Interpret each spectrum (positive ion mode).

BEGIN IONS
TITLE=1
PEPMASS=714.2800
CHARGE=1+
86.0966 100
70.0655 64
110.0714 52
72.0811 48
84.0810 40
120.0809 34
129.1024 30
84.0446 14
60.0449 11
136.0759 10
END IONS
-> By mass alone: 110.0714 C5H8N3+, 86.0966 C5H12N+, 70.0655 C4H8N+. Often a marker: 110.0714 (histidine immonium), 86.0966 (leucine or isoleucine immonium), 70.0655 (proline immonium); isomers are possible. Elutes at 281 s.

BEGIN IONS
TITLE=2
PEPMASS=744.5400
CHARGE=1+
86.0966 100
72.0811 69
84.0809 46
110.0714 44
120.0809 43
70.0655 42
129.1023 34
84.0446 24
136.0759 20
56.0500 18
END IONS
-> By mass alone: 86.0966 C5H12N+, 84.0809 C5H10N+, 72.0811 C4H10N+. Often a marker: 86.0966 (leucine or isoleucine immonium), 84.0809 (lysine or pipecolate immonium); isomers are possible. Elutes at 285 s.

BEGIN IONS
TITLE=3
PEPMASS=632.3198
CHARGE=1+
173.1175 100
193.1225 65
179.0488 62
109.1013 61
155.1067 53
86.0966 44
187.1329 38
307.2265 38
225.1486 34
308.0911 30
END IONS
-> Tentative composition C29H50N3O10S+. Confidence 0.69. Elutes at 286 s.

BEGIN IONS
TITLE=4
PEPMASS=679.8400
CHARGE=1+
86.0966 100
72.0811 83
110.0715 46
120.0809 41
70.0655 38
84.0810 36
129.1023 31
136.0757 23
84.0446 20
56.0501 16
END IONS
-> By mass alone: 110.0715 C5H8N3+, 86.0966 C5H12N+, 72.0811 C4H10N+. Often a marker: 110.0715 (histidine immonium), 86.0966 (leucine or isoleucine immonium); isomers are possible. Elutes at 286 s.

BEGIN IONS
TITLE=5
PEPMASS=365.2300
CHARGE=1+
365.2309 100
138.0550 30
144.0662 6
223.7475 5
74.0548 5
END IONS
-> Tentative composition C19H34NaO5+. This ion alone may not settle the call. Elutes at 291 s.

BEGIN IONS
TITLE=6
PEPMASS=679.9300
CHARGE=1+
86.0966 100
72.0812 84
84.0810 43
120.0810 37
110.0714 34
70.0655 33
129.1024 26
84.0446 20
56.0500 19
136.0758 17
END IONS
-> By mass alone: 86.0966 C5H12N+, 84.0810 C5H10N+, 72.0812 C4H10N+. Often a marker: 86.0966 (leucine or isoleucine immonium), 84.0810 (lysine or pipecolate immonium); isomers are possible. Elutes at 293 s.

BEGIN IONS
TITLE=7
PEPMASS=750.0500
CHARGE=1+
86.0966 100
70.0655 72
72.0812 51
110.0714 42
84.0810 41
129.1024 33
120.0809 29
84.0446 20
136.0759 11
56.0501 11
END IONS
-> By mass alone: 86.0966 C5H12N+, 72.0812 C4H10N+, 70.0655 C4H8N+. Often a marker: 86.0966 (leucine or isoleucine immonium), 70.0655 (proline immonium); isomers are possible. Elutes at 293 s.

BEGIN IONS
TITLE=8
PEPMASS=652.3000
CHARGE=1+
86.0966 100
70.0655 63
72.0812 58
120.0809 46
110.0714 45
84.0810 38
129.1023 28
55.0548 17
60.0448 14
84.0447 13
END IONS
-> By mass alone: 86.0966 C5H12N+, 72.0812 C4H10N+, 70.0655 C4H8N+. Often a marker: 86.0966 (leucine or isoleucine immonium), 70.0655 (proline immonium); isomers are possible. Elutes at 296 s.

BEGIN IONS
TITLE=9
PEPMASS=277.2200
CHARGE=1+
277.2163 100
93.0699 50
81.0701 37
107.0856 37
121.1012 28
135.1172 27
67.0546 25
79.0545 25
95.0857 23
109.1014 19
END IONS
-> By mass alone: 67.0546 C5H7+. Candidate ion formulas, none certain: C15H33O2S+, score 0.16. Elutes at 304 s.

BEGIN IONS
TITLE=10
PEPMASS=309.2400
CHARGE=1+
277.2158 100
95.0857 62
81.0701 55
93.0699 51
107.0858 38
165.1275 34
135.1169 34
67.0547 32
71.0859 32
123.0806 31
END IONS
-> By mass alone: 95.0857 C7H11+, 93.0699 C7H9+, 81.0701 C6H9+. Elutes at 304 s.

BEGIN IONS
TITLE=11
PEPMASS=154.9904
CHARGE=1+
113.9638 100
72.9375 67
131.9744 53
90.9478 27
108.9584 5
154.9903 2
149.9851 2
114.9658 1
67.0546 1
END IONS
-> Likely inorganic or metal-containing ion. Confidence 0.80. Elutes at 308 s.

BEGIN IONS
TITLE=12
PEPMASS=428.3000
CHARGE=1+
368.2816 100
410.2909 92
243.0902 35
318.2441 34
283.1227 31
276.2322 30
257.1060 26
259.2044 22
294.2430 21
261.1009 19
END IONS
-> Mass differences fit H2O to 410.2909. Tentative composition C23H42NO6+. Confidence 0.54. Elutes at 310 s.

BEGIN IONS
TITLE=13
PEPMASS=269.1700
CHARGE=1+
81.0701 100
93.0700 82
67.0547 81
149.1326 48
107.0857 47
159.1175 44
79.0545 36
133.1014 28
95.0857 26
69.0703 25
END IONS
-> By mass alone: 93.0700 C7H9+, 81.0701 C6H9+, 67.0547 C5H7+. Candidate ion formulas, none certain: C19H22F+, score 0.23. Elutes at 313 s.

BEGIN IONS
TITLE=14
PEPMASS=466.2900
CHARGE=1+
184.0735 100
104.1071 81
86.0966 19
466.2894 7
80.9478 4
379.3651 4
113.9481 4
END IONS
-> Likely formula C22H44NO7P ([M+H]+, ion C22H45NO7P+). Confidence 0.92. Elutes at 315 s.

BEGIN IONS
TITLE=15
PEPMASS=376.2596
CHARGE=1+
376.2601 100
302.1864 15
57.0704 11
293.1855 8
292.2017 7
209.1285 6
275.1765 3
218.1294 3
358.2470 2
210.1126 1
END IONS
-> Likely CC(C)(C)C(=O)Nc1cc(NC(=O)C(C)(C)C)cc(NC(=O)C(C)(C)C)c1 (C21H33N3O3, [M+H]+). Likely class: Benzene and substituted derivatives. Confidence 0.76. Elutes at 318 s.
Structure candidates for C21H33N3O3 [M+H]+, most likely first: 0.76 CC(C)(C)C(=O)Nc1cc(NC(=O)C(C)(C)C)cc(NC(=O)C(C)(C)C)c1 | 0.24 something else

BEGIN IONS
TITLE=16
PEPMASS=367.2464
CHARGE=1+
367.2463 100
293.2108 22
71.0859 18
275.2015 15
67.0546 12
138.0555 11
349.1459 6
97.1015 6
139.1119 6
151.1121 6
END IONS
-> Tentative composition C21H35O5+. This scan alone may not settle the call. Confidence 0.72. Elutes at 321 s.

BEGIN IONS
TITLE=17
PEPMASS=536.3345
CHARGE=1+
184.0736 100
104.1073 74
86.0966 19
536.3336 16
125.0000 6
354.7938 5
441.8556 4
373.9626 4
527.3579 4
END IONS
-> Tentatively the lipid LPC 18:2;O (C26H50NO8P, [M+H]+). Confidence 0.94. Elutes at 323 s.

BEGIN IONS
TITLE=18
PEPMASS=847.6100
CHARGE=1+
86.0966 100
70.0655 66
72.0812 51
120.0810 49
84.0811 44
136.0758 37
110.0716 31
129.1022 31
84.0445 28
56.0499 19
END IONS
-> By mass alone: 86.0966 C5H12N+, 72.0812 C4H10N+, 70.0655 C4H8N+. Often a marker: 86.0966 (leucine or isoleucine immonium), 70.0655 (proline immonium); isomers are possible. Elutes at 325 s.

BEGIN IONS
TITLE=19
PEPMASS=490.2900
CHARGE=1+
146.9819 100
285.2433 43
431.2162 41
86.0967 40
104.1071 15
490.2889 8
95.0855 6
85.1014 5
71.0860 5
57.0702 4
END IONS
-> Mass differences fit C3H9N to 431.2162. Tentatively the lipid LPC 14:0 (C22H46NO7P, [M+Na]+). Confidence 0.67. Elutes at 330 s.

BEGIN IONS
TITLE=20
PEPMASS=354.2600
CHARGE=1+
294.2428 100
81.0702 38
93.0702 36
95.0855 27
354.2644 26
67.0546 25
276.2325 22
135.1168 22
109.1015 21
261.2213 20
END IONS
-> By mass alone: 95.0855 C7H11+, 93.0702 C7H9+, 81.0702 C6H9+. Elutes at 332 s.

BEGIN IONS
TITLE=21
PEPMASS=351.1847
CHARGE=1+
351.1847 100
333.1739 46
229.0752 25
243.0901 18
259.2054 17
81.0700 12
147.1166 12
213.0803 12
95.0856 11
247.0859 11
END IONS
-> Mass differences fit H2O to 333.1739. Tentative composition C19H28ClN2O2+. Confidence 0.72. Elutes at 334 s.

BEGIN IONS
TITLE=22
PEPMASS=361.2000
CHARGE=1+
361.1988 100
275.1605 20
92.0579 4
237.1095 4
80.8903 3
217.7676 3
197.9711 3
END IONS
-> The ion is C19H30NaO5+. This scan alone may not settle the call. Elutes at 342 s.

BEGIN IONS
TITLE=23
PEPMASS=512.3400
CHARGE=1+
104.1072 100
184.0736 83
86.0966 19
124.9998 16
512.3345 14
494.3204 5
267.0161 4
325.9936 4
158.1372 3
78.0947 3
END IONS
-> By mass alone: 104.1072 C5H14NO+, 86.0966 C5H12N+. Often a marker: 104.1072 (choline); isomers are possible. Elutes at 343 s.

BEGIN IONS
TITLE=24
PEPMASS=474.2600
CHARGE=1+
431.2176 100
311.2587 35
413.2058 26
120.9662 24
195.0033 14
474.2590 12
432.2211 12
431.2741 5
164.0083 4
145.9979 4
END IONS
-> Tentatively the lipid LPE 16:1 (C21H42NO7P, [M+Na]+). Confidence 0.52. Elutes at 344 s.

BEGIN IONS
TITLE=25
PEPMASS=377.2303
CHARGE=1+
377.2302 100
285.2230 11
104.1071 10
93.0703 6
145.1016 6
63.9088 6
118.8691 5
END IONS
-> Likely formula C20H34O5 ([M+Na]+, ion C20H34NaO5+). Elutes at 349 s.

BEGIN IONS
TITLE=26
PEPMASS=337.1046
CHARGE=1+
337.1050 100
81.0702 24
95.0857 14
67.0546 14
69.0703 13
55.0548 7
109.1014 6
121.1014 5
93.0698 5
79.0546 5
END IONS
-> Likely formula C18H18O5 ([M+Na]+, ion C18H18NaO5+). Confidence 0.75. Elutes at 350 s.

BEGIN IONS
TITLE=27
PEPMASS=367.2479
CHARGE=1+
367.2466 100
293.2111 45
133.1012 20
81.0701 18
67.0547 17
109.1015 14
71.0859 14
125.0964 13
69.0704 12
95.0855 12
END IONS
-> Tentative composition C21H35O5+. Confidence 0.78. Elutes at 351 s.

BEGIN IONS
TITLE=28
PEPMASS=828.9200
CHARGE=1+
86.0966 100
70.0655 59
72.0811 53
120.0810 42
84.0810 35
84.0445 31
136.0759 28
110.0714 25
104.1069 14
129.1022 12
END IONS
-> By mass alone: 86.0966 C5H12N+, 72.0811 C4H10N+, 70.0655 C4H8N+. Often a marker: 86.0966 (leucine or isoleucine immonium), 70.0655 (proline immonium); isomers are possible. Elutes at 352 s.

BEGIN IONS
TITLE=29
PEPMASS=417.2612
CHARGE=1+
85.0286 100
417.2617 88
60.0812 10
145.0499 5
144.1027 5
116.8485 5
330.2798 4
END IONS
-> Likely formula C23H38O5 ([M+Na]+, ion C23H38NaO5+). Confidence 0.80. Elutes at 353 s.
Structure candidates for C23H38O5 [M+Na]+, most likely first: 0.24 Gemeprost, CCCCC(C)(C)C(O)C=CC1C(O)CC(=O)C1CCCCC=CC(=O)OC | 0.76 something else

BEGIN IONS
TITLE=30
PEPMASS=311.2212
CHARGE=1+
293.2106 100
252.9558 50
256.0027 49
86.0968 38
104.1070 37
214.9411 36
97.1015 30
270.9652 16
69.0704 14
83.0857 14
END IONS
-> Mass differences fit H2O to 293.2106. By mass alone: 104.1070 C5H14NO+, 97.1015 C7H13+, 86.0968 C5H12N+. Often a marker: 104.1070 (choline), 86.0968 (leucine or isoleucine immonium); isomers are possible. Elutes at 353 s.

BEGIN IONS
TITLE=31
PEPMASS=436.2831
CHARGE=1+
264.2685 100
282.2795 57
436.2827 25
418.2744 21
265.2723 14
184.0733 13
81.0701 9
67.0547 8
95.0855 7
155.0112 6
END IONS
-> Tentatively the lipid LPE O-16:2 (C21H42NO6P, [M+H]+). Confidence 0.68. Elutes at 354 s.

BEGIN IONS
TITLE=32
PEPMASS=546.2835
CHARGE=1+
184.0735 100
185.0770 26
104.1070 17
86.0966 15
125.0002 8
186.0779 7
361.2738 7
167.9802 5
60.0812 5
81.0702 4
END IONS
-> Tentatively the lipid LPS 20:4 (C26H44NO9P, [M+H]+). Confidence 0.67. Elutes at 355 s.

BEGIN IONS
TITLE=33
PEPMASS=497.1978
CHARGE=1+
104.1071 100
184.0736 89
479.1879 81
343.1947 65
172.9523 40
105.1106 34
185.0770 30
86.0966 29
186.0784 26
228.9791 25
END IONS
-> Mass differences fit H2O to 479.1879. By mass alone: 104.1071 C5H14NO+, 86.0966 C5H12N+. Often a marker: 104.1071 (choline); isomers are possible. Elutes at 355 s.

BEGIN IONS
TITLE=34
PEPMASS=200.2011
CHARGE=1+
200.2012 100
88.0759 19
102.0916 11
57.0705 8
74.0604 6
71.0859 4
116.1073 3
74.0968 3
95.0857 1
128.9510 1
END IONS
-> Likely Dodecanamide, CCCCCCCCCCCC(N)=O or a close isomer (C12H25NO, [M+H]+). Confidence 0.75. Elutes at 358 s.
Structure candidates for C12H25NO [M+H]+, most likely first: 0.75 Dodecanamide, CCCCCCCCCCCC(N)=O | 0.25 something else

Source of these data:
Source: Mus musculus
Mass spectrometer: Q Exactive
Extract: methanol-water (1:1)
Method: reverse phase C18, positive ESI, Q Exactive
Title: ABX 3D Mouse Plates 1-16
Tags: 3DMouse
